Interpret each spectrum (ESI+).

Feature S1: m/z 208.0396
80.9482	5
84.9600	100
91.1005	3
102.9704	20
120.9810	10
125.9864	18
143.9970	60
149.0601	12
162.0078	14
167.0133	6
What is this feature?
Probably not a sample metabolite as such: calcium adduct ion, CaC7H10N3O2+. It comes off at 225 s.

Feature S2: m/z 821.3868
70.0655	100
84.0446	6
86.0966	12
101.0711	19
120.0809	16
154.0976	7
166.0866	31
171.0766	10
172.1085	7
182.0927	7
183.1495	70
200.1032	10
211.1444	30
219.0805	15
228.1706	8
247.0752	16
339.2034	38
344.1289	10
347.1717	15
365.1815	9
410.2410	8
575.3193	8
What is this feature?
[M+H]+ of C37H56N8O11S; a weak lead is CCC(C)C(NC(=O)C1CCCN1C(=O)C(CCSC)NC(=O)C(N)CC(=O)O)C(=O)NC(CCC(N)=O)C(=O)NC(C)C(=O)NC(Cc1ccccc1)C(=O)O or something close to it. Class: Carboxylic acids and derivatives. It comes off at 208 s.
Fragment ions: 70.0655 C4H8N+ | 84.0446 C4H6NO+ | 86.0966 C5H12N+ | 101.0711 C4H9N2O+ | 120.0809 C8H10N+ | 154.0976 C7H12N3O+ | 171.0766 C7H11N2O3+ | 172.1085 C7H14N3O2+ | 182.0927 C8H12N3O2+ | 183.1495 C10H19N2O+ | 200.1032 C8H14N3O3+ | 228.1706 C11H22N3O2+ | 410.2410 C19H32N5O5+
Possible structures for C37H56N8O11S [M+H]+ (probability): CCC(C)C(NC(=O)C1CCCN1C(=O)C(CCSC)NC(=O)C(N)CC(=O)O)C(=O)NC(CCC(N)=O)C(=O)NC(C)C(=O)NC(Cc1ccccc1)C(=O)O, p=0.20 | other, p=0.80

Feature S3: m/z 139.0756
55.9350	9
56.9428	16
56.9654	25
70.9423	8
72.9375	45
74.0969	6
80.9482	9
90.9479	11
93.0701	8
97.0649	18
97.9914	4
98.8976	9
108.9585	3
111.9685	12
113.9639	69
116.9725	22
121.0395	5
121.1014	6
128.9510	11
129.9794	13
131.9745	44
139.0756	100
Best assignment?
Ion C8H11O2+, likely [M+H]+ of C8H10O2; structure open. Much of the strong signal is not assigned to this ion. It comes off at 217 s.

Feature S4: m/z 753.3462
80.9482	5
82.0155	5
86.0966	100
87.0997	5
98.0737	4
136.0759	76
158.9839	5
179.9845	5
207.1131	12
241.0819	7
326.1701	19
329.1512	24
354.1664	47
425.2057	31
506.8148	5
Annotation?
Low-mass fragments fit 136.0759 C8H10NO+, 86.0966 C5H12N+. It comes off at 226 s.

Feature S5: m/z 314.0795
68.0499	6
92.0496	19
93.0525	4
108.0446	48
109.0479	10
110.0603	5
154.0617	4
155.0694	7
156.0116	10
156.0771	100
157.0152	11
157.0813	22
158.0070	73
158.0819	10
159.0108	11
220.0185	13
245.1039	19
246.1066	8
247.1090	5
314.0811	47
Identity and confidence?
Low-mass fragments fit 156.0771 C6H10N3O2+, 108.0446 C6H6NO+, 92.0496 C6H6N+, 68.0499 C4H6N+. It comes off at 222 s.

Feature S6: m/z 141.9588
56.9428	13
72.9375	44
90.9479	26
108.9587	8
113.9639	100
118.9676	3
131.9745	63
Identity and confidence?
Likely inorganic or metal-containing ion. It comes off at 208 s.

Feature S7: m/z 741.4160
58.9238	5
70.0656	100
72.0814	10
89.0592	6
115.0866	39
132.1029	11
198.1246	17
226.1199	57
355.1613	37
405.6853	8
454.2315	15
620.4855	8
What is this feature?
Low-mass fragments fit 115.0866 C5H11N2O+, 89.0592 C4H9O2+, 72.0814 C4H10N+, 70.0656 C4H8N+. It comes off at 216 s.

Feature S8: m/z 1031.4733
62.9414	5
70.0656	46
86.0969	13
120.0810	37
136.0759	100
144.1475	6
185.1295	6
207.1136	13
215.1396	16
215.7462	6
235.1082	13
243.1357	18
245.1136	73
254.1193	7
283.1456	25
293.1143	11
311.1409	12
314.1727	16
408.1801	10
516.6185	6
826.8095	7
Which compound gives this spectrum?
Low-mass fragments fit 136.0759 C8H10NO+, 120.0810 C8H10N+, 86.0969 C5H12N+, 70.0656 C4H8N+. It comes off at 210 s.

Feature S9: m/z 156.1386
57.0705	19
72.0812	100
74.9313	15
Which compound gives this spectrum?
Ion C9H18NO+, likely [M+H]+ of C9H17NO; structure open. It comes off at 204 s.
Fragment ions: 57.0705 C4H9+ | 72.0812 C4H10N+

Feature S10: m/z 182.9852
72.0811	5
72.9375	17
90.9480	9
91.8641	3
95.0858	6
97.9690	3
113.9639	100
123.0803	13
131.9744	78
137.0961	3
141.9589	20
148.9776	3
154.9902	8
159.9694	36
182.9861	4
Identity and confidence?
Likely inorganic or metal-containing ion. It comes off at 212 s.

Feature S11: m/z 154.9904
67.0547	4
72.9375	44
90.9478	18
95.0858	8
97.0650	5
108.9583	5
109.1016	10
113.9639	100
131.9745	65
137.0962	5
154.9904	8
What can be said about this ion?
Likely inorganic or metal-containing ion. It comes off at 225 s.

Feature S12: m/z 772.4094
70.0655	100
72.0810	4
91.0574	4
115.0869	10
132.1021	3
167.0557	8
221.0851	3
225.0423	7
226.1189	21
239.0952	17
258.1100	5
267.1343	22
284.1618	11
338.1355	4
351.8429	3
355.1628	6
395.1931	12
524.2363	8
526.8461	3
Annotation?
Low-mass fragments fit 115.0869 C5H11N2O+, 70.0655 C4H8N+. It comes off at 211 s.

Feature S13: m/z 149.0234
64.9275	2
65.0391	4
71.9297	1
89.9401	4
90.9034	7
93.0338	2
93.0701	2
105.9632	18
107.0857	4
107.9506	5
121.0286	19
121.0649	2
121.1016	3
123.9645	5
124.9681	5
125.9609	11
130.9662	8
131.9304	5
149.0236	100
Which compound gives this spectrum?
Ion formula C8H5O3+; adduct and structure open. It comes off at 214 s.

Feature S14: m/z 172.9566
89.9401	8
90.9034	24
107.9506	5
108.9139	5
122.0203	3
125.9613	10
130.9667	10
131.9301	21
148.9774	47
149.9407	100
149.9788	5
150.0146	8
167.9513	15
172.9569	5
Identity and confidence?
Likely inorganic or metal-containing ion. It comes off at 228 s.

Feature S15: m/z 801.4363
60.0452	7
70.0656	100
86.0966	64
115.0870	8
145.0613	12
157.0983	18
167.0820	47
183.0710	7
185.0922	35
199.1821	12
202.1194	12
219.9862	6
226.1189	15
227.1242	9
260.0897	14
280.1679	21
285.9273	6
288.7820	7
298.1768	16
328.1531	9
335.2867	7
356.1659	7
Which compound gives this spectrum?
Low-mass fragments fit 167.0820 C8H11N2O2+, 145.0613 C5H9N2O3+, 115.0870 C5H11N2O+, 86.0966 C5H12N+, 70.0656 C4H8N+. It comes off at 209 s.

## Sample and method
MS platform: Q Exactive
Run details: run type: medium control
Project: Cheese culture extracts 20190516
